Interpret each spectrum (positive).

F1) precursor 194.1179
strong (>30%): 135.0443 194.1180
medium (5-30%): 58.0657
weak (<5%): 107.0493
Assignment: [M]+ of C11H16NO2; best candidate, uncertain: (4-carboxyphenyl)methyl-trimethylazanium, C[N+](C)(C)Cc1ccc(C(=O)O)cc1. Observed at 1.7 min.
Peak assignments: m/z 194.1180 C11H16NO2+ (precursor); m/z 135.0443 C8H7O2+; m/z 107.0493 C7H7O+; m/z 58.0657 C3H8N+
Structure candidates for C11H16NO2 [M]+, most likely first: 0.58 (4-carboxyphenyl)methyl-trimethylazanium, C[N+](C)(C)Cc1ccc(C(=O)O)cc1; 0.06 (3-carboxyphenyl)methyl-trimethylazanium, C[N+](C)(C)Cc1cccc(C(=O)O)c1; 0.36 other

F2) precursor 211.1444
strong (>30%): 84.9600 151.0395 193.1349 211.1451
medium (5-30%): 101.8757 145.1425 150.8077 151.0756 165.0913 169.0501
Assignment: The ion is C11H19N2O2+. This scan alone may not settle the call. Observed at 1.7 min.

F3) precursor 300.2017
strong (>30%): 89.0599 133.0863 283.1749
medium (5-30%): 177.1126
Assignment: [M+NH4]+ of C12H26O7; best candidate, uncertain: Hexaethylene glycol, OCCOCCOCCOCCOCCOCCO. Class: Organooxygen compounds. Observed at 1.8 min.
Peak assignments: m/z 283.1749 C12H27O7+; m/z 133.0863 C6H13O3+; m/z 89.0599 C4H9O2+
Structure candidates for C12H26O7 [M+NH4]+, most likely first: 0.62 Hexaethylene glycol, OCCOCCOCCOCCOCCOCCO; 0.38 other

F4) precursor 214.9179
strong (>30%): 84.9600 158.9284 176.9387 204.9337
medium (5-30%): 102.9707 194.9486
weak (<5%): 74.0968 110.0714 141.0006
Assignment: Reads as inorganic or metal-containing ion. Observed at 1.8 min.

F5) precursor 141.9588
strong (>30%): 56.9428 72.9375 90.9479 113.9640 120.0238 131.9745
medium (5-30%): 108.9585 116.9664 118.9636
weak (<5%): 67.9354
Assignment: Reads as inorganic or metal-containing ion. Observed at 1.9 min.

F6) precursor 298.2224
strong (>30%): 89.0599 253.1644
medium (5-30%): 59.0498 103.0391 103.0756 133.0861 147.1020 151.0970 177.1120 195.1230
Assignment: Ion formula probably C13H32NO6+. Observed at 1.9 min.
Peak assignments: m/z 253.1644 C11H25O6+; m/z 195.1230 C8H19O5+; m/z 151.0970 C6H15O4+; m/z 147.1020 C7H15O3+; m/z 133.0861 C6H13O3+; m/z 103.0756 C5H11O2+; m/z 103.0391 C4H7O3+; m/z 89.0599 C4H9O2+; m/z 59.0498 C3H7O+

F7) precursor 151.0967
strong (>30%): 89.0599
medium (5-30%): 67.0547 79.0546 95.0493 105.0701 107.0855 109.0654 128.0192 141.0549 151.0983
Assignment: [M+H]+ of C6H14O4; a weak lead is Triethylene glycol, OCCOCCOCCO or something close to it. Class: Organooxygen compounds. Observed at 2.0 min.
Peak assignments: m/z 151.0983 C6H15O4+ (precursor); m/z 89.0599 C4H9O2+; m/z 79.0546 C6H7+; m/z 67.0547 C5H7+
Structure candidates for C6H14O4 [M+H]+, most likely first: 0.45 Triethylene glycol, OCCOCCOCCO; 0.55 other

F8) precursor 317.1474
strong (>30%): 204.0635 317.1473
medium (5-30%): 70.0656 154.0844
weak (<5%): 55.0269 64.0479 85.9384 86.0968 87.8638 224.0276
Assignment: [M+Na]+ of C15H22N2O4; a weak lead is H-Leu-Tyr-OH, CC(C)CC(N)C(=O)NC(Cc1ccc(O)cc1)C(=O)O or something close to it. Class: Carboxylic acids and derivatives. Observed at 2.0 min.
Peak assignments: m/z 317.1473 C15H22N2NaO4+ (precursor); m/z 204.0635 C9H11NNaO3+; m/z 154.0844 C6H13NNaO2+; m/z 86.0968 C5H12N+; m/z 70.0656 C4H8N+
Structure candidates for C15H22N2O4 [M+Na]+, most likely first: 0.15 H-Leu-Tyr-OH, CC(C)CC(N)C(=O)NC(Cc1ccc(O)cc1)C(=O)O; 0.15 Ile-Tyr, CCC(C)C(N)C(=O)NC(Cc1ccc(O)cc1)C(=O)O; 0.10 H-Tyr-Leu-OH, CC(C)CC(NC(=O)C(N)Cc1ccc(O)cc1)C(=O)O; 0.05 H-Tyr-Ile-OH, CCC(C)C(NC(=O)C(N)Cc1ccc(O)cc1)C(=O)O; 0.55 other

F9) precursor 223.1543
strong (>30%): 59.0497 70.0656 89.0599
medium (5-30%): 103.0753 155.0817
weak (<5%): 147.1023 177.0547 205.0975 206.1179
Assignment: Low-mass fragments fit 103.0753 C5H11O2+, 89.0599 C4H9O2+, 70.0656 C4H8N+, 59.0497 C3H7O+. Commonly read as 89.0599 (polyethylene glycol unit), 70.0656 (proline immonium), though other structures fit. No confident formula. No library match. Observed at 2.0 min.

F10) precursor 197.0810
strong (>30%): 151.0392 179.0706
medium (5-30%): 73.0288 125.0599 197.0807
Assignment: [M+H]+ of C10H12O4; best candidate, uncertain: beta-Hydroxypropiovanillone, COc1cc(C(=O)CCO)ccc1O. Class: Organooxygen compounds. Observed at 2.1 min.
Peak assignments: m/z 197.0807 C10H13O4+ (precursor); m/z 179.0706 C10H11O3+; m/z 151.0392 C8H7O3+; m/z 125.0599 C7H9O2+; m/z 73.0288 C3H5O2+
Structure candidates for C10H12O4 [M+H]+, most likely first: 0.57 beta-Hydroxypropiovanillone, COc1cc(C(=O)CCO)ccc1O; 0.03 3-hydroxy-1-(3-hydroxy-4-methoxyphenyl)propan-1-one, COc1ccc(C(=O)CCO)cc1O; 0.40 other

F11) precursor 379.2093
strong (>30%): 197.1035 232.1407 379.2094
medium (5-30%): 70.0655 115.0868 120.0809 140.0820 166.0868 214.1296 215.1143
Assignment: [M+H]+ of C17H26N6O4; probably Gly-Arg-Phe, NCC(=O)NC(CCCN=C(N)N)C(=O)NC(Cc1ccccc1)C(=O)O or a near isomer. Class: Polypeptides. Observed at 2.1 min.
Peak assignments: m/z 379.2094 C17H27N6O4+ (precursor); m/z 232.1407 C8H18N5O3+; m/z 215.1143 C8H15N4O3+; m/z 214.1296 C8H16N5O2+; m/z 197.1035 C8H13N4O2+; m/z 166.0868 C9H12NO2+; m/z 140.0820 C6H10N3O+; m/z 120.0809 C8H10N+; m/z 115.0868 C5H11N2O+; m/z 70.0655 C4H8N+
Structure candidates for C17H26N6O4 [M+H]+, most likely first: 0.72 Gly-Arg-Phe, NCC(=O)NC(CCCN=C(N)N)C(=O)NC(Cc1ccccc1)C(=O)O; 0.28 other

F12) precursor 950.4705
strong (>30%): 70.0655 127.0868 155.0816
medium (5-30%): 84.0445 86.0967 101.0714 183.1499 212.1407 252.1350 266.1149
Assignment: Low-mass fragments fit 155.0816 C7H11N2O2+, 127.0868 C6H11N2O+, 101.0714 C4H9N2O+, 86.0967 C5H12N+, 84.0445 C4H6NO+, 70.0655 C4H8N+. Commonly read as 86.0967 (leucine or isoleucine immonium), 70.0655 (proline immonium), though other structures fit. No confident formula. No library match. Observed at 2.2 min.

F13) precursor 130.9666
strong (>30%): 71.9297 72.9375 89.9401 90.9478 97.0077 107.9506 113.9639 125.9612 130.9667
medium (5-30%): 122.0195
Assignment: Reads as iron adduct ion (FeC2H5NO2+). Observed at 2.2 min.

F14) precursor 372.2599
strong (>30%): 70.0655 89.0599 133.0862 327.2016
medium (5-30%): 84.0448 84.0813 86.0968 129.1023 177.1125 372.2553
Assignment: Ion formula probably C16H38NO8+. Class: Organooxygen compounds. Observed at 2.3 min.
Peak assignments: m/z 372.2553 C16H38NO8+ (precursor); m/z 327.2016 C14H31O8+; m/z 177.1125 C8H17O4+; m/z 133.0862 C6H13O3+; m/z 89.0599 C4H9O2+

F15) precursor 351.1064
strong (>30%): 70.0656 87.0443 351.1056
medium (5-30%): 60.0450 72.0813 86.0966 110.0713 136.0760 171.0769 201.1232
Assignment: Low-mass fragments fit 171.0769 C7H11N2O3+, 136.0760 C8H10NO+, 110.0713 C5H8N3+, 87.0443 C4H7O2+, 86.0966 C5H12N+, 72.0813 C4H10N+, 70.0656 C4H8N+, 60.0450 C2H6NO+. Commonly read as 86.0966 (leucine or isoleucine immonium), 70.0656 (proline immonium), though other structures fit. Formula candidates: C11H20N4O7P+ (score 0.29, explains 78%). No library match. Observed at 2.3 min.

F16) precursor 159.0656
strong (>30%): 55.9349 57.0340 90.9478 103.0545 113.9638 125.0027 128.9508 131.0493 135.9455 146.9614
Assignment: Ion formula probably C7H11O4+. This scan alone may not settle the call. Much of the strong signal is not assigned to this ion. Observed at 2.3 min.

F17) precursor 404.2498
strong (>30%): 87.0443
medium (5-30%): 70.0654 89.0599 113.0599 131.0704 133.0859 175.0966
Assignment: Ion formula probably C16H38NO10+. This ion alone may not settle the call. Observed at 2.3 min.
Peak assignments: m/z 175.0966 C8H15O4+; m/z 133.0859 C6H13O3+; m/z 131.0704 C6H11O3+; m/z 113.0599 C6H9O2+; m/z 89.0599 C4H9O2+; m/z 87.0443 C4H7O2+; m/z 70.0654 C4H8N+

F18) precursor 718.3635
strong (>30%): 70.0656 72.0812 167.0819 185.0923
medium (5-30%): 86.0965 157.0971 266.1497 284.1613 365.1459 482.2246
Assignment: Ion C30H52N7O13+, likely [M+H]+ of C30H51N7O13; structure open. Class: Polypeptides. Observed at 2.3 min.
Peak assignments: m/z 266.1497 C13H20N3O3+; m/z 185.0923 C8H13N2O3+; m/z 167.0819 C8H11N2O2+; m/z 157.0971 C7H13N2O2+; m/z 86.0965 C5H12N+; m/z 72.0812 C4H10N+; m/z 70.0656 C4H8N+

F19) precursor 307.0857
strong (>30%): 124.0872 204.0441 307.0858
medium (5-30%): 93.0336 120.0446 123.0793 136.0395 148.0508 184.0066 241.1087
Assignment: Likely Cc1cc(C)nc(NS(=O)(=O)c2ccc(NC=O)cc2)n1 (C13H14N4O3S, [M+H]+). Class: Benzene and substituted derivatives. Observed at 2.4 min.
Peak assignments: m/z 307.0858 C13H15N4O3S+ (precursor); m/z 241.1087 C13H13N4O+; m/z 204.0441 C6H10N3O3S+; m/z 184.0066 C7H6NO3S+; m/z 148.0508 C7H6N3O+; m/z 136.0395 C7H6NO2+; m/z 124.0872 C6H10N3+; m/z 123.0793 C6H9N3+•; m/z 120.0446 C7H6NO+; m/z 93.0336 C6H5O+
Structure candidates for C13H14N4O3S [M+H]+, most likely first: 0.73 Cc1cc(C)nc(NS(=O)(=O)c2ccc(NC=O)cc2)n1; 0.27 other

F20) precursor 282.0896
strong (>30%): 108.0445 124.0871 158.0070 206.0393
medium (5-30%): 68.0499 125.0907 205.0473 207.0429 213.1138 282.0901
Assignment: Low-mass fragments fit 124.0871 C6H10N3+, 108.0445 C6H6NO+, 68.0499 C4H6N+. No confident formula. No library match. Observed at 2.4 min.

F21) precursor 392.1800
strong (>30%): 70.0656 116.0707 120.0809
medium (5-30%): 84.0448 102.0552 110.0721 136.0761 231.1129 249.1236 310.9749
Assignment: [M+H]+ of C19H25N3O6; probably Glu-Phe-Pro, NC(CCC(=O)O)C(=O)NC(Cc1ccccc1)C(=O)N1CCCC1C(=O)O or a near isomer. Class: Carboxylic acids and derivatives. Observed at 2.4 min.
Peak assignments: m/z 249.1236 C13H17N2O3+; m/z 231.1129 C13H15N2O2+; m/z 136.0761 C8H10NO+; m/z 120.0809 C8H10N+; m/z 116.0707 C5H10NO2+; m/z 110.0721 C5H8N3+; m/z 102.0552 C4H8NO2+; m/z 84.0448 C4H6NO+; m/z 70.0656 C4H8N+
Structure candidates for C19H25N3O6 [M+H]+, most likely first: 0.73 Glu-Phe-Pro, NC(CCC(=O)O)C(=O)NC(Cc1ccccc1)C(=O)N1CCCC1C(=O)O; 0.27 other

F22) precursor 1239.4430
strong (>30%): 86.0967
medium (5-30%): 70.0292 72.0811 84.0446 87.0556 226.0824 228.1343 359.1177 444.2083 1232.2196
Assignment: Low-mass fragments fit 87.0556 C3H7N2O+, 86.0967 C5H12N+, 84.0446 C4H6NO+, 72.0811 C4H10N+, 70.0292 C3H4NO+. Commonly read as 86.0967 (leucine or isoleucine immonium), though other structures fit. No confident formula. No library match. Observed at 2.5 min.

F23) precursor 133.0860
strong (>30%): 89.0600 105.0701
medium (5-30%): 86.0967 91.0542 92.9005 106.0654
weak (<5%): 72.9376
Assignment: The ion is C6H13O3+. Observed at 2.5 min.
Peak assignments: m/z 89.0600 C4H9O2+
Structure candidates, most likely first: 0.30 Triethylene glycol, OCCOCCOCCO as [M+H-H2O]+; 0.11 Paraldehyde, CC1OC(C)OC(C)O1 as [M+H]+; 0.07 9-Crown-3, C1COCCOCCO1 as [M+H]+; 0.52 other

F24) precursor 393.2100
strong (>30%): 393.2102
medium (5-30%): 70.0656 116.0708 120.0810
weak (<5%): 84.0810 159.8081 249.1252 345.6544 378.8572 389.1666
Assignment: Low-mass fragments fit 120.0810 C8H10N+, 116.0708 C5H10NO2+, 84.0810 C5H10N+, 70.0656 C4H8N+. Commonly read as 120.0810 (phenylalanine immonium), 84.0810 (lysine or pipecolate immonium), 70.0656 (proline immonium), though other structures fit. No confident formula. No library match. Observed at 2.5 min.

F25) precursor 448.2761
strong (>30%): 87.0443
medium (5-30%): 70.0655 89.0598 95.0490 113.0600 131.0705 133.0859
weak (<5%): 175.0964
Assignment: Ion formula probably C18H42NO11+. Observed at 2.5 min.
Peak assignments: m/z 175.0964 C8H15O4+; m/z 133.0859 C6H13O3+; m/z 131.0705 C6H11O3+; m/z 113.0600 C6H9O2+; m/z 95.0490 C6H7O+; m/z 89.0598 C4H9O2+; m/z 87.0443 C4H7O2+

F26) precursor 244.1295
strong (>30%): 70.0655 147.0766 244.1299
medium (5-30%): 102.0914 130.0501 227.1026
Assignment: [M+H]+ of C10H17N3O4; probably Pro-Gln, NC(=O)CCC(NC(=O)C1CCCN1)C(=O)O or a near isomer. Class: Carboxylic acids and derivatives. Observed at 2.5 min.
Peak assignments: m/z 244.1299 C10H18N3O4+ (precursor); m/z 227.1026 C10H15N2O4+; m/z 147.0766 C5H11N2O3+; m/z 130.0501 C5H8NO3+; m/z 102.0914 C5H12NO+; m/z 70.0655 C4H8N+
Structure candidates for C10H17N3O4 [M+H]+, most likely first: 0.83 Pro-Gln, NC(=O)CCC(NC(=O)C1CCCN1)C(=O)O; 0.17 other

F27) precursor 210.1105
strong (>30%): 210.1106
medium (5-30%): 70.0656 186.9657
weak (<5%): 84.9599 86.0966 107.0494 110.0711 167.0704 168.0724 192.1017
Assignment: Ion formula probably C9H17NNaO3+. This ion alone may not settle the call. Observed at 2.6 min.
Peak assignments: m/z 210.1106 C9H17NNaO3+ (precursor); m/z 107.0494 C7H7O+; m/z 86.0966 C5H12N+; m/z 70.0656 C4H8N+

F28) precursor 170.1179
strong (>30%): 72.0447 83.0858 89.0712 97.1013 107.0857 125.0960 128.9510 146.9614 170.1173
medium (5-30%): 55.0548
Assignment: Ion formula probably C9H16NO2+. Observed at 2.6 min.
Peak assignments: m/z 170.1173 C9H16NO2+ (precursor); m/z 125.0960 C8H13O+; m/z 107.0857 C8H11+; m/z 97.1013 C7H13+; m/z 83.0858 C6H11+; m/z 72.0447 C3H6NO+; m/z 55.0548 C4H7+

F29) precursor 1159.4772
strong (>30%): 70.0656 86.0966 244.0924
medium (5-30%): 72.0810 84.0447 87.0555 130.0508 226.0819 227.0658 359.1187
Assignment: Low-mass fragments fit 87.0555 C3H7N2O+, 86.0966 C5H12N+, 84.0447 C4H6NO+, 72.0810 C4H10N+, 70.0656 C4H8N+. Commonly read as 86.0966 (leucine or isoleucine immonium), 70.0656 (proline immonium), though other structures fit. No confident formula. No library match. Observed at 2.6 min.

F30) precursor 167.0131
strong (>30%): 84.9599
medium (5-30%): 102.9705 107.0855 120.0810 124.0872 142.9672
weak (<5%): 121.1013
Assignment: Reads as calcium adduct ion (CaC5H7N2O2+). Observed at 2.6 min.

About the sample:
Source: Homo sapiens
Acquired on: Q Exactive
Study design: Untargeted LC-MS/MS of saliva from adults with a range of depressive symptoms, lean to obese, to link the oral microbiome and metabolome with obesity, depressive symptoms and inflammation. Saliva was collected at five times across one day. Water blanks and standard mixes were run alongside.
Material: saliva
Extract: 80% methanol
Time: 16:00 h
Project: SEED - Saliva Dataset
